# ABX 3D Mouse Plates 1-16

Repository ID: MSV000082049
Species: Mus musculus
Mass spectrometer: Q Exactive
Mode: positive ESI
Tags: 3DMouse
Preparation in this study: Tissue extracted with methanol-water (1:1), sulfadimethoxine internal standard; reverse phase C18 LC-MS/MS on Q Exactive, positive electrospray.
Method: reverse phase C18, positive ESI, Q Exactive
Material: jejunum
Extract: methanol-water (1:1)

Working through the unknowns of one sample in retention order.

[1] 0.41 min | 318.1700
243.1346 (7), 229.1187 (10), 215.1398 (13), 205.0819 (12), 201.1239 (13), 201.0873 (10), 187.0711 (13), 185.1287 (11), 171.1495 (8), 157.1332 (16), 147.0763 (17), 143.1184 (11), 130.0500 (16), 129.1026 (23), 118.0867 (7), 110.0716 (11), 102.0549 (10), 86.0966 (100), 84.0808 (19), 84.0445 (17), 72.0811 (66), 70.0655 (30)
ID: Small ions: 171.1495 C9H19N2O+, 143.1184 C7H15N2O+, 130.0500 C5H8NO3+, 129.1026 C6H13N2O+, 118.0867 C5H12NO2+, 110.0716 C5H8N3+, 102.0549 C4H8NO2+, 86.0966 C5H12N+, 84.0808 C5H10N+, 84.0445 C4H6NO+, 72.0811 C4H10N+, 70.0655 C4H8N+. Often a marker: 86.0966 (leucine or isoleucine immonium), 84.0808 (lysine or pipecolate immonium), 84.0445 (glutamate or glutamine fragment); isomers are possible.

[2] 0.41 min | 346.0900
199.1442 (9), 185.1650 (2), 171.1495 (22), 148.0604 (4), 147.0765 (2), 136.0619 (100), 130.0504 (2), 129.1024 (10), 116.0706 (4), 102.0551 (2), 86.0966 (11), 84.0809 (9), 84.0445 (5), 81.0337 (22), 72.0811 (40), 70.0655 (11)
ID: Tentatively COP(=O)(O)OCC1OC(n2cnc3c(N)ncnc32)CC1O or a related isomer (C11H16N5O6P, [M+H]+). Class: Purine nucleotides. (p = 0.51).
Peak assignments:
136.0619 C5H6N5+
129.1024 C6H13N2O+
116.0706 C5H10NO2+
86.0966 C5H12N+
84.0809 C5H10N+
84.0445 C4H6NO+
81.0337 C5H5O+
72.0811 C4H10N+
70.0655 C4H8N+
Structure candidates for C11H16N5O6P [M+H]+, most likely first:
COP(=O)(O)OCC1OC(n2cnc3c(N)ncnc32)CC1O: 0.13
COC1CC(n2cnc3c(N)ncnc32)OC1COP(=O)(O)O: 0.13
something else: 0.74

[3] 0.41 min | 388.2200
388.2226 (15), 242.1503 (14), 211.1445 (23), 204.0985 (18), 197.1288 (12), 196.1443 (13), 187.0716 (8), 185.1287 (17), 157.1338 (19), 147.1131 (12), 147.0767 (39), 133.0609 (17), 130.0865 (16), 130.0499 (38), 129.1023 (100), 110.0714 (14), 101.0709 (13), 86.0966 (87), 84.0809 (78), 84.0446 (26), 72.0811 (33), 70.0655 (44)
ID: Tentatively Leu-Gln-Gln, CC(C)CC(N)C(=O)NC(CCC(N)=O)C(=O)NC(CCC(N)=O)C(=O)O or a related isomer (C16H29N5O6, [M+H]+). A better scan would help confirm this. (p = 0.51).
Peak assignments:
388.2226 C16H30N5O6+ (precursor)
242.1503 C11H20N3O3+
211.1445 C11H19N2O2+
204.0985 C7H14N3O4+
197.1288 C10H17N2O2+
196.1443 C10H18N3O+
187.0716 C7H11N2O4+
185.1287 C9H17N2O2+
157.1338 C8H17N2O+
147.1131 C6H15N2O2+
147.0767 C5H11N2O3+
133.0609 C4H9N2O3+
130.0865 C6H12NO2+
130.0499 C5H8NO3+
129.1023 C6H13N2O+
110.0714 C5H8N3+
101.0709 C4H9N2O+
86.0966 C5H12N+
84.0809 C5H10N+
84.0446 C4H6NO+
72.0811 C4H10N+
70.0655 C4H8N+
Structure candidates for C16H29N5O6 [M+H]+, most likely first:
Leu-Gln-Gln, CC(C)CC(N)C(=O)NC(CCC(N)=O)C(=O)NC(CCC(N)=O)C(=O)O: 0.15
something else: 0.85

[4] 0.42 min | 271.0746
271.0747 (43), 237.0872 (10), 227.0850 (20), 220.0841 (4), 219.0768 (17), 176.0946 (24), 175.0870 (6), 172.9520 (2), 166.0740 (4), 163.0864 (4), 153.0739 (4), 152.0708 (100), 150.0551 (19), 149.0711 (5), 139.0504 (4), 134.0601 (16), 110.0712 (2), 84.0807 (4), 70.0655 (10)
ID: [M+H]+ of C11H14N2O4S; best candidate, uncertain: Cc1ncc(CO)c(C2NC(C(=O)O)CS2)c1O. (p = 0.54).
Peak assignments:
271.0747 C11H15N2O4S+ (precursor)
237.0872 C11H13N2O4+
227.0850 C10H15N2O2S+
219.0768 C11H11N2O3+
176.0946 C10H12N2O+•
175.0870 C10H11N2O+
163.0864 C9H11N2O+
152.0708 C8H10NO2+
150.0551 C8H8NO2+
149.0711 C8H9N2O+
139.0504 C6H7N2O2+
134.0601 C8H8NO+
70.0655 C4H8N+
Structure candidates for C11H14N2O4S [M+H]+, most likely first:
Cc1ncc(CO)c(C2NC(C(=O)O)CS2)c1O: 0.54
Cc1ncc(CO)c(C=NC(CS)C(=O)O)c1O (in silico): 0.07
something else: 0.39

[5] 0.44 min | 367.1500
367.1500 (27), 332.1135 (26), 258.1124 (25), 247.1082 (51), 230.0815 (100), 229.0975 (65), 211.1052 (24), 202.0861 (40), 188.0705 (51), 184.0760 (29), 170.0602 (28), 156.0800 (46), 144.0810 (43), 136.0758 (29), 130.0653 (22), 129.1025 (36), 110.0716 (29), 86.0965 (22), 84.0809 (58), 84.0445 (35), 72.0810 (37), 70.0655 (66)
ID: [M+H]+ of C17H22N2O7; best candidate, uncertain: Tryptophan 2-C-mannoside, NC(Cc1c(C2OC(CO)C(O)C(O)C2O)[nH]c2ccccc12)C(=O)O. (p = 0.52).
Peak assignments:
367.1500 C17H23N2O7+ (precursor)
332.1135 C17H18NO6+
258.1124 C15H16NO3+
247.1082 C13H15N2O3+
230.0815 C13H12NO3+
229.0975 C13H13N2O2+
202.0861 C12H12NO2+
188.0705 C11H10NO2+
184.0760 C12H10NO+
170.0602 C11H8NO+
144.0810 C10H10N+
136.0758 C8H10NO+
130.0653 C9H8N+
129.1025 C6H13N2O+
86.0965 C5H12N+
84.0809 C5H10N+
84.0445 C4H6NO+
72.0810 C4H10N+
70.0655 C4H8N+
Structure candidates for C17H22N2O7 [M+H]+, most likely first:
Tryptophan 2-C-mannoside, NC(Cc1c(C2OC(CO)C(O)C(O)C2O)[nH]c2ccccc12)C(=O)O: 0.52
1-beta-D-Glucopyranosyl-L-tryptophan, NC(Cc1cn(C2OC(CO)C(O)C(O)C2O)c2ccccc12)C(=O)O: 0.12
O=C(O)C1Cc2c([nH]c3ccccc23)C(C(O)C(O)C(O)C(O)CO)N1: 0.07
NC(Cc1c[nH]c2ccccc12)C(=O)OC1C(O)OC(CO)C(O)C1O: 0.03
something else: 0.26

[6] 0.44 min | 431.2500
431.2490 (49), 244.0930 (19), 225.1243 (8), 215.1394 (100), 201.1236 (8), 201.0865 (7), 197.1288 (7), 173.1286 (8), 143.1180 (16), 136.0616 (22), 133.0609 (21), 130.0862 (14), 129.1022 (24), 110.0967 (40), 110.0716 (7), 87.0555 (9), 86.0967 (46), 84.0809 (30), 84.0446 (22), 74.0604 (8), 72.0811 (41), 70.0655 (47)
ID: Small ions: 143.1180 C7H15N2O+, 110.0967 C7H12N+, 87.0555 C3H7N2O+, 86.0967 C5H12N+, 84.0809 C5H10N+, 84.0446 C4H6NO+, 74.0604 C3H8NO+, 72.0811 C4H10N+, 70.0655 C4H8N+. Often a marker: 86.0967 (leucine or isoleucine immonium), 84.0809 (lysine or pipecolate immonium), 84.0446 (glutamate or glutamine fragment); isomers are possible. Formula candidates: C19H35N4O7+ 0.29.

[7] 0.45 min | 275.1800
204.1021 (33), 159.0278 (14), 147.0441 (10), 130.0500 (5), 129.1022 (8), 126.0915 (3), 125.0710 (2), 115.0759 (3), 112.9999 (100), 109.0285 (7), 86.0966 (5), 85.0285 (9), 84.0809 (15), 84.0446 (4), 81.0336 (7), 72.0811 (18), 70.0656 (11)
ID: Tentative composition C12H24N3O4+. The selected precursor is its M+1 isotope peak.

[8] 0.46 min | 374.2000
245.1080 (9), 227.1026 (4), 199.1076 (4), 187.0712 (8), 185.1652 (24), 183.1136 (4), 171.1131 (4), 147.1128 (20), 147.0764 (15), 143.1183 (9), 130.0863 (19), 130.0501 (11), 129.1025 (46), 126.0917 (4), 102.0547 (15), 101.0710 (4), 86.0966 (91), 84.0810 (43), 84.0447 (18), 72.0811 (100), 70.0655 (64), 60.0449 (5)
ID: Small ions: 147.1128 C6H15N2O2+, 147.0764 C5H11N2O3+, 143.1183 C7H15N2O+, 130.0501 C5H8NO3+, 129.1025 C6H13N2O+, 102.0547 C4H8NO2+, 86.0966 C5H12N+, 84.0810 C5H10N+, 84.0447 C4H6NO+, 72.0811 C4H10N+, 70.0655 C4H8N+. Often a marker: 86.0966 (leucine or isoleucine immonium), 84.0810 (lysine or pipecolate immonium), 84.0447 (glutamate or glutamine fragment); isomers are possible.

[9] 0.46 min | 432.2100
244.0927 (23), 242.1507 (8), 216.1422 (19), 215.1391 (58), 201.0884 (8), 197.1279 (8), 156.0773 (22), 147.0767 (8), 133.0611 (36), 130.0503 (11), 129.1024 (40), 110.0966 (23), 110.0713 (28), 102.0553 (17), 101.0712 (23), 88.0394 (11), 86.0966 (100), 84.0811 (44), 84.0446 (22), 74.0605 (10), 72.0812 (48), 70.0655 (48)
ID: Likely formula C17H29N5O8 ([M+H]+, ion C17H30N5O8+). A better scan would help confirm this. (p = 0.87).
Peak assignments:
244.0927 C9H14N3O5+
242.1507 C11H20N3O3+
215.1391 C10H19N2O3+
197.1279 C10H17N2O2+
156.0773 C6H10N3O2+
147.0767 C5H11N2O3+
133.0611 C4H9N2O3+
130.0503 C5H8NO3+
129.1024 C6H13N2O+
110.0966 C7H12N+
110.0713 C5H8N3+
102.0553 C4H8NO2+
101.0712 C4H9N2O+
88.0394 C3H6NO2+
86.0966 C5H12N+
84.0811 C5H10N+
84.0446 C4H6NO+
74.0605 C3H8NO+
72.0812 C4H10N+
70.0655 C4H8N+
Structure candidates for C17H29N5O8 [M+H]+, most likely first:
CC(NC(=O)C(CCC(N)=O)NC(=O)C(N)CC(=O)O)C(=O)NC(C(=O)O)C(C)C (in silico): 0.15
something else: 0.85

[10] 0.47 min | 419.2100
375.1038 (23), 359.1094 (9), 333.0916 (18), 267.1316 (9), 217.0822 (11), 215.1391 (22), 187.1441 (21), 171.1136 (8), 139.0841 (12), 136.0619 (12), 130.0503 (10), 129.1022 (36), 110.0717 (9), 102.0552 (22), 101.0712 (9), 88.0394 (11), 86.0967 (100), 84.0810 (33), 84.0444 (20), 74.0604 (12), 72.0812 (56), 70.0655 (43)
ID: Small ions: 136.0619 C5H6N5+, 130.0503 C5H8NO3+, 102.0552 C4H8NO2+, 101.0712 C4H9N2O+, 88.0394 C3H6NO2+, 86.0967 C5H12N+, 84.0810 C5H10N+, 84.0444 C4H6NO+, 74.0604 C3H8NO+, 72.0812 C4H10N+, 70.0655 C4H8N+. Often a marker: 86.0967 (leucine or isoleucine immonium), 84.0810 (lysine or pipecolate immonium), 84.0444 (glutamate or glutamine fragment); isomers are possible.

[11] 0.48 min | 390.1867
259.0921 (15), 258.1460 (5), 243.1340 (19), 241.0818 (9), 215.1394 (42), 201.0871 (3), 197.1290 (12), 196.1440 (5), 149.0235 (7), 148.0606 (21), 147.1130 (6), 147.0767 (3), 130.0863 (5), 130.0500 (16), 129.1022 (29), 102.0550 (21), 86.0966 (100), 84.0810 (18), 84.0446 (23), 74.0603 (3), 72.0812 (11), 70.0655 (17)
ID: Tentatively Leu-Glu-Glu, CC(C)CC(N)C(=O)NC(CCC(=O)O)C(=O)NC(CCC(=O)O)C(=O)O or a related isomer (C16H27N3O8, [M+H]+). Class: Polypeptides. (p = 0.52).
Peak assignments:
259.0921 C10H15N2O6+
258.1460 C11H20N3O4+
243.1340 C11H19N2O4+
241.0818 C10H13N2O5+
215.1394 C10H19N2O3+
197.1290 C10H17N2O2+
196.1440 C10H18N3O+
149.0235 C8H5O3+
148.0606 C5H10NO4+
147.1130 C6H15N2O2+
130.0863 C6H12NO2+
130.0500 C5H8NO3+
129.1022 C6H13N2O+
102.0550 C4H8NO2+
86.0966 C5H12N+
84.0810 C5H10N+
84.0446 C4H6NO+
72.0812 C4H10N+
70.0655 C4H8N+
Structure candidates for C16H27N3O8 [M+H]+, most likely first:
Leu-Glu-Glu, CC(C)CC(N)C(=O)NC(CCC(=O)O)C(=O)NC(CCC(=O)O)C(=O)O: 0.40
Ile-Glu-Glu, CCC(C)C(N)C(=O)NC(CCC(=O)O)C(=O)NC(CCC(=O)O)C(=O)O: 0.06
something else: 0.54

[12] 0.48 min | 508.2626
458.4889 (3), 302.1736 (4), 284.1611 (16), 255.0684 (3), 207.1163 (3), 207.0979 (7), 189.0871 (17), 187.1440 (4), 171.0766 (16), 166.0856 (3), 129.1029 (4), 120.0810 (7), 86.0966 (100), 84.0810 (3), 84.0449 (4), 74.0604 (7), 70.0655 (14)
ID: Likely formula C20H37N5O10 ([M+H]+, ion C20H38N5O10+). (p = 0.83).
Peak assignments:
284.1611 C13H22N3O4+
207.0979 C7H15N2O5+
189.0871 C7H13N2O4+
187.1440 C9H19N2O2+
171.0766 C7H11N2O3+
120.0810 C8H10N+
86.0966 C5H12N+
74.0604 C3H8NO+
70.0655 C4H8N+

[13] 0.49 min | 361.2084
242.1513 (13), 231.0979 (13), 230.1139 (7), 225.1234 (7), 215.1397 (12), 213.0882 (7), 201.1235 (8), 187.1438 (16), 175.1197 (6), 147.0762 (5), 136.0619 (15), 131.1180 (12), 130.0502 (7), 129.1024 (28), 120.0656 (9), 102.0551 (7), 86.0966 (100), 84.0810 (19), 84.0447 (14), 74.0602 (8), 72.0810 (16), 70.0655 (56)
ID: Tentatively Leu-Gln-Thr, CC(C)CC(N)C(=O)NC(CCC(N)=O)C(=O)NC(C(=O)O)C(C)O or a related isomer (C15H28N4O6, [M+H]+). (p = 0.52).
Peak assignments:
242.1513 C11H20N3O3+
231.0979 C9H15N2O5+
230.1139 C9H16N3O4+
225.1234 C11H17N2O3+
215.1397 C10H19N2O3+
213.0882 C9H13N2O4+
201.1235 C9H17N2O3+
187.1438 C9H19N2O2+
175.1197 C6H15N4O2+
147.0762 C5H11N2O3+
131.1180 C6H15N2O+
130.0502 C5H8NO3+
129.1024 C6H13N2O+
120.0656 C4H10NO3+
102.0551 C4H8NO2+
86.0966 C5H12N+
84.0810 C5H10N+
84.0447 C4H6NO+
74.0602 C3H8NO+
72.0810 C4H10N+
70.0655 C4H8N+
Structure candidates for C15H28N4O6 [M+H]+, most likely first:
Leu-Gln-Thr, CC(C)CC(N)C(=O)NC(CCC(N)=O)C(=O)NC(C(=O)O)C(C)O: 0.33
Leu-Thr-Gln, CC(C)CC(N)C(=O)NC(C(=O)NC(CCC(N)=O)C(=O)O)C(C)O: 0.05
Ile-Gln-Thr, CCC(C)C(N)C(=O)NC(CCC(N)=O)C(=O)NC(C(=O)O)C(C)O: 0.05
something else: 0.57

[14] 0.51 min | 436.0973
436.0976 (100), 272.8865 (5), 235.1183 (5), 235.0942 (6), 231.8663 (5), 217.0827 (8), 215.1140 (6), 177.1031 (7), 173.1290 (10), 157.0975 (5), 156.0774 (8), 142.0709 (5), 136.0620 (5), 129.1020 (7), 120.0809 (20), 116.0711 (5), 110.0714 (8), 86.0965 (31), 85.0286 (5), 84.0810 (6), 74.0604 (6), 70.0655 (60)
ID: Tentative composition C16H19N3NaO10+. Another ion of the same compound would help confirm this. (p = 0.69).
Peak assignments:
436.0976 C16H19N3NaO10+ (precursor)
235.0942 C11H16NaO4+
217.0827 C8H13N2O5+
177.1031 C10H13N2O+
157.0975 C7H13N2O2+
156.0774 C6H10N3O2+
129.1020 C6H13N2O+
120.0809 C8H10N+
116.0711 C5H10NO2+
110.0714 C5H8N3+
86.0965 C5H12N+
85.0286 C4H5O2+
84.0810 C5H10N+
74.0604 C3H8NO+
70.0655 C4H8N+

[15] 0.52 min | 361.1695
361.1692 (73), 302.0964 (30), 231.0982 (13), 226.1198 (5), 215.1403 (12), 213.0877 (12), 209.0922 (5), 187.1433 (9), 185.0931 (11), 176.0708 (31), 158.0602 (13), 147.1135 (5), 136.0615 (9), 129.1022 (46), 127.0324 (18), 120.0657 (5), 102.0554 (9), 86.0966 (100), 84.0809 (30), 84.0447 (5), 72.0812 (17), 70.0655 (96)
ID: Mass differences fit C3H9N to 302.0964. Small ions: 102.0554 C4H8NO2+, 86.0966 C5H12N+, 84.0809 C5H10N+, 84.0447 C4H6NO+, 72.0812 C4H10N+, 70.0655 C4H8N+. Often a marker: 86.0966 (leucine or isoleucine immonium), 84.0809 (lysine or pipecolate immonium), 70.0655 (proline immonium); isomers are possible.
